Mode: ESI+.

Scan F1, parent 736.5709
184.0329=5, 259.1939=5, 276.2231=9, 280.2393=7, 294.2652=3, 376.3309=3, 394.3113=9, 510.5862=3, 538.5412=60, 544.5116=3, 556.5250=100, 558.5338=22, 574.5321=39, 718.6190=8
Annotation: The ion is C43H78NO8+. This scan alone may not settle the call. Elutes at 1190 s.

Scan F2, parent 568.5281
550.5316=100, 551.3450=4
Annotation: The ion is C35H70NO4+. This scan alone may not settle the call. Much of the strong signal is not assigned to this ion. Elutes at 1188 s.

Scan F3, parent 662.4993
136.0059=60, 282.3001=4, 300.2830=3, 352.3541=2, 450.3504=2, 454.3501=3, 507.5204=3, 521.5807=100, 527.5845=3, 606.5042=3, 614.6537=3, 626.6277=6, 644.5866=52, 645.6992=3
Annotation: Reads as inorganic or metal-containing ion. This scan alone may not settle the call. Elutes at 1197 s.

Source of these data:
Source given for the study: soil microbial community
Mass spectrometer: LTQ Orbitrap Velos Pro
Method: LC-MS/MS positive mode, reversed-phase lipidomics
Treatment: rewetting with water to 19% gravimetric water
Time: 180 min after wet-up
Material: arid grassland soil
Study: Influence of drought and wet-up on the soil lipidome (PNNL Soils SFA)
Keywords: soil lipidomics, drought, wet-up
